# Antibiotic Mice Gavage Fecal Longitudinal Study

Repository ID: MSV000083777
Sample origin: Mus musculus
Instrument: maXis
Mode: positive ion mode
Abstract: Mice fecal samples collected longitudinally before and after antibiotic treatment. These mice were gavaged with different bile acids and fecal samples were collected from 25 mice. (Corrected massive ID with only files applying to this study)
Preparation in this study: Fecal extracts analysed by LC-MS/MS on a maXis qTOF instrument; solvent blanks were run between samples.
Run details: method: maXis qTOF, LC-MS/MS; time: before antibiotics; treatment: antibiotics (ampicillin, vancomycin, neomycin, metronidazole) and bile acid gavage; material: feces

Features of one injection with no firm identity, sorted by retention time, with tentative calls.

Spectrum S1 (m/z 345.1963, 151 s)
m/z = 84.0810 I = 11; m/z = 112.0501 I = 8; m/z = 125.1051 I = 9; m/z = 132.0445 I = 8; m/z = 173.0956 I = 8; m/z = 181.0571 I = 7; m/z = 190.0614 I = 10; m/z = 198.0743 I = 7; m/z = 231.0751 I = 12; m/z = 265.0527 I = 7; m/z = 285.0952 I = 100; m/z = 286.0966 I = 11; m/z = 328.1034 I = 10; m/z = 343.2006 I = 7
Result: Fragments with one fitting formula: 112.0501 C4H6N3O+, 84.0810 C5H10N+.

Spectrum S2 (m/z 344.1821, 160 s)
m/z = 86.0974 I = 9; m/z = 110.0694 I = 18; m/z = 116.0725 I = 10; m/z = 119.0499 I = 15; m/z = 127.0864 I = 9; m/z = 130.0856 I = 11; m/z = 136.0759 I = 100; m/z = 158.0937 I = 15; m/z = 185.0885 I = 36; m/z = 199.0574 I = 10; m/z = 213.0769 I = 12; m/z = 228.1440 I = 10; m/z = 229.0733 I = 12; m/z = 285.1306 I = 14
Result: Ion formula probably C18H27NNaO4+. (p = 0.55).
Structure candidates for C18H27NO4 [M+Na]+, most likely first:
  0.22 N-(7-methyl)octanoyl tyrosine, CC(C)CCCCCC(=O)NC(Cc1ccc(O)cc1)C(=O)O
  0.07 Tyr-C9:0, CCCCCCCCC(=O)NC(Cc1ccc(O)cc1)C(=O)O
  0.71 none of these
Annotated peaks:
  119.0499 C8H7O+
  130.0856 C6H12NO2+
  136.0759 C8H10NO+
  158.0937 C9H13NNa+
  213.0769 C11H12NNaO2+•

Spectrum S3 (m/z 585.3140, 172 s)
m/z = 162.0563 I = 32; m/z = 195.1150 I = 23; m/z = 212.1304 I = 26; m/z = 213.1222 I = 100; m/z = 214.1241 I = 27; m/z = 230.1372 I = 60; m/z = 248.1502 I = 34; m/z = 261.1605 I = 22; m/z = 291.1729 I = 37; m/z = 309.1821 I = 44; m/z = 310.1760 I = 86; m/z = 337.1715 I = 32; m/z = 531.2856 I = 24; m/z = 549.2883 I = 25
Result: Likely formula C27H44N4O10 ([M+H]+, ion C27H45N4O10+). (p = 0.82).
Structure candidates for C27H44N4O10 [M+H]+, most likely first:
  0.11 CC(C)CC(NCC(=O)C(O)C(O)C(O)CO)C(=O)N1CCCC1C(=O)N1CCCC1C(=O)N1CCCC1C(=O)O (in silico)
  0.03 CCC(C)C(NCC(=O)C(O)C(O)C(O)CO)C(=O)N1CCCC1C(=O)N1CCCC1C(=O)N1CCCC1C(=O)O (in silico)
  0.86 none of these
Annotated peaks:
  212.1304 C14H16N2+•
  213.1222 C10H17N2O3+
  248.1502 C11H22NO5+
  261.1605 C15H21N2O2+
  291.1729 C21H23O+
  309.1821 C16H25N2O4+
  310.1760 C15H24N3O4+
  337.1715 C12H25N4O7+
  549.2883 C27H41N4O8+ loss of 2 H2O

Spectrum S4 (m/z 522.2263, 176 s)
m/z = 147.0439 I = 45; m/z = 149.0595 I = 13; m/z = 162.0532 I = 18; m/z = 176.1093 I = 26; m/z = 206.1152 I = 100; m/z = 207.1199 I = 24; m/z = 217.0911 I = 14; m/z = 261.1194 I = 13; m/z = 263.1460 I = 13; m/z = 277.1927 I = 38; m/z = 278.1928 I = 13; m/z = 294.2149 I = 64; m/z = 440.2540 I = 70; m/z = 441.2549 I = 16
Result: Unknown.

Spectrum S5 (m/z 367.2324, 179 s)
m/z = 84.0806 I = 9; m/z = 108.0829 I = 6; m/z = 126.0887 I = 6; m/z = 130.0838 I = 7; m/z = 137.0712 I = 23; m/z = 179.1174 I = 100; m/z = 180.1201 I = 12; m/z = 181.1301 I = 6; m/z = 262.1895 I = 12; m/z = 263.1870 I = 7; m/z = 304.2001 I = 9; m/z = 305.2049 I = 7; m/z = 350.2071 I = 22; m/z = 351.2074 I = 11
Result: Ion formula probably C18H31N4O4+. (p = 0.57).
Annotated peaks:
  84.0806 C5H10N+
  137.0712 C7H9N2O+
  179.1174 C10H15N2O+
  181.1301 C5H17N4O3+
  262.1895 C15H24N3O+
  263.1870 C14H23N4O+
  304.2001 C17H26N3O2+ loss of CH5NO2
  350.2071 C18H28N3O4+ loss of NH3

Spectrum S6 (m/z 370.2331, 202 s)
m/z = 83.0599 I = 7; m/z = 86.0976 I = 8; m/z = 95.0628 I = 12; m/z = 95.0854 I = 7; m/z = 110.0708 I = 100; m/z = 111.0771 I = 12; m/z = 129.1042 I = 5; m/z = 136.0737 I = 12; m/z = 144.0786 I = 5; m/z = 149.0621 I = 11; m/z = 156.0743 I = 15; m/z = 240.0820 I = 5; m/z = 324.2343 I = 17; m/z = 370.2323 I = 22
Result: Ion formula probably C18H32N3O5+. (p = 0.76).
Annotated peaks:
  83.0599 C4H7N2+
  95.0854 C7H11+
  110.0708 C5H8N3+
  370.2323 C18H32N3O5+ precursor

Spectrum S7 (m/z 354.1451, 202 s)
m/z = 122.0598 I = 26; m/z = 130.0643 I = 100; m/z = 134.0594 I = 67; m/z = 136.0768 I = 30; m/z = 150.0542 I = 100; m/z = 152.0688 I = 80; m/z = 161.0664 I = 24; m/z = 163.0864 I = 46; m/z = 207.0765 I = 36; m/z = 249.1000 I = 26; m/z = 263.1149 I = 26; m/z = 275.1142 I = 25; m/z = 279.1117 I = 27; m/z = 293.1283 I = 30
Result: Mass differences fit C2H5NO2 to 279.1117. Fragments with one fitting formula: 130.0643 C9H8N+.

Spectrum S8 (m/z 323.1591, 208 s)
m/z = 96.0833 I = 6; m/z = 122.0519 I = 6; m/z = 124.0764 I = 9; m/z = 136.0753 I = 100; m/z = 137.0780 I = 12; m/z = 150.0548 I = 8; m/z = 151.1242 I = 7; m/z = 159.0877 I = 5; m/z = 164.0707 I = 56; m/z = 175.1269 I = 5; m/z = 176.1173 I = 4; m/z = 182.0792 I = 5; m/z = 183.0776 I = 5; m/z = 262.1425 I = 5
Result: Likely formula C16H22N2O5 ([M+H]+, ion C16H23N2O5+). (p = 0.81).
Annotated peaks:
  124.0764 C7H10NO+
  136.0753 C8H10NO+
  150.0548 C8H8NO2+
  164.0707 C9H10NO2+
  262.1425 C15H20NO3+ loss of CH3NO2

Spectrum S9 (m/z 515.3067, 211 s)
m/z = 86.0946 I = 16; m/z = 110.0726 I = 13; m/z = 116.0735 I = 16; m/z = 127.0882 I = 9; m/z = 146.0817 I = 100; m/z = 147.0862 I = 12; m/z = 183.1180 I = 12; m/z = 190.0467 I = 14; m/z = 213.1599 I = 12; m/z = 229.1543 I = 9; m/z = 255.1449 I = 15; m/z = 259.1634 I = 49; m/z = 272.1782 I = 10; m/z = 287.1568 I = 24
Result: Ion formula probably C24H43N4O8+. (p = 0.54).
Annotated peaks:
  146.0817 C6H12NO3+
  213.1599 C11H21N2O2+
  229.1543 C11H21N2O3+
  259.1634 C12H23N2O4+
  287.1568 C8H23N4O7+

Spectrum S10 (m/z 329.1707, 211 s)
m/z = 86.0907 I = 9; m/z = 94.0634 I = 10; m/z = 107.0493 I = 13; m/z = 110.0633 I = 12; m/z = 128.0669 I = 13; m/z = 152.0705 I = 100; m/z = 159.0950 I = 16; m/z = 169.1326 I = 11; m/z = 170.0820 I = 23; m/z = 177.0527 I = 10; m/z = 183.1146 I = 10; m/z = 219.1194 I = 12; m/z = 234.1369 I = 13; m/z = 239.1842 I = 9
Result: Mass differences fit C6H10O4 to 183.1146. Fragments with one fitting formula: 107.0493 C7H7O+.

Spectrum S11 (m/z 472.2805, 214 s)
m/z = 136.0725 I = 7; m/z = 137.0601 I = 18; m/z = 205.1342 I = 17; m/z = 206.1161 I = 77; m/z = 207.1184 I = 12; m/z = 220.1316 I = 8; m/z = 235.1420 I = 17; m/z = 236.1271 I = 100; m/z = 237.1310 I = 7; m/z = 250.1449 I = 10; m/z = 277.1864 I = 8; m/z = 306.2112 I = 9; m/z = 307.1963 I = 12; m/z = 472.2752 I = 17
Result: Ion formula probably C26H38N3O5+. (p = 0.64).
Structure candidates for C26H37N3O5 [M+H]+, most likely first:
  0.07 COc1cc(CCC(=O)NCCCN(CCCCN)C(=O)CCc2ccc(O)cc2)ccc1O (in silico)
  0.03 COc1cc(CCC(=O)NCCCCNCCCNC(=O)CCc2ccc(O)cc2)ccc1O (in silico)
  0.90 none of these
Annotated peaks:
  137.0601 C8H9O2+
  205.1342 C12H17N2O+
  206.1161 C12H16NO2+
  220.1316 C13H18NO2+
  236.1271 C13H18NO3+
  250.1449 C14H20NO3+
  472.2752 C26H38N3O5+ precursor

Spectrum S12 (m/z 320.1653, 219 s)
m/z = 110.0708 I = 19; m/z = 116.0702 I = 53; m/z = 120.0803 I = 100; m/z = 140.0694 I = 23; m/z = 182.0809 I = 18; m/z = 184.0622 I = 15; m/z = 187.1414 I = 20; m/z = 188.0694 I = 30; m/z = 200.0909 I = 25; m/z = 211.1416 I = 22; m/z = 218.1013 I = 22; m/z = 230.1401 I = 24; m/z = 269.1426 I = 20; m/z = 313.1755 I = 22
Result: Fragments with one fitting formula: 120.0803 C8H10N+, 116.0702 C5H10NO2+, 110.0708 C5H8N3+.

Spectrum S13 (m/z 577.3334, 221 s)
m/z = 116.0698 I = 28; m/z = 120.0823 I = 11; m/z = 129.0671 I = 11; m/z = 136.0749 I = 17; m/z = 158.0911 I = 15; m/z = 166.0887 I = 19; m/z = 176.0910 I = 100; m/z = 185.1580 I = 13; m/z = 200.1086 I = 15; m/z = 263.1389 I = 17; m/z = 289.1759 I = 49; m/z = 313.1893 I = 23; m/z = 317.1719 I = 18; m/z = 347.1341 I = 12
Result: Fragments with one fitting formula: 116.0698 C5H10NO2+.

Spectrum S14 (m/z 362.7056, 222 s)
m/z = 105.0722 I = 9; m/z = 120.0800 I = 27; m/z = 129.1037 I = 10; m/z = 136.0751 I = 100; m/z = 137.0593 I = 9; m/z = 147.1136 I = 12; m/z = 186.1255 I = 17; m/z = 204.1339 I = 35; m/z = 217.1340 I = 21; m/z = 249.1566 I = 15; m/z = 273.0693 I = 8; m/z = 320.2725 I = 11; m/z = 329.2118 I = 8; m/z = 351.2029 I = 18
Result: Fragments with one fitting formula: 120.0800 C8H10N+.

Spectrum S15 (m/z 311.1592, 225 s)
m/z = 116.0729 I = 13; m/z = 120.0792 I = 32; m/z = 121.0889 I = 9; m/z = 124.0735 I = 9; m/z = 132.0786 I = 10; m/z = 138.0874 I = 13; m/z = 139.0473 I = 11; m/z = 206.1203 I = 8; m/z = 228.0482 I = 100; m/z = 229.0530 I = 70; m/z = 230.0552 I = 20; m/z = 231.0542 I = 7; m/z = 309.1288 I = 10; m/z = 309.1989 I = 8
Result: Ion formula probably C15H23N2O5+. This spectrum alone may not be enough to confirm it. Much of the strong signal is not assigned to this ion.
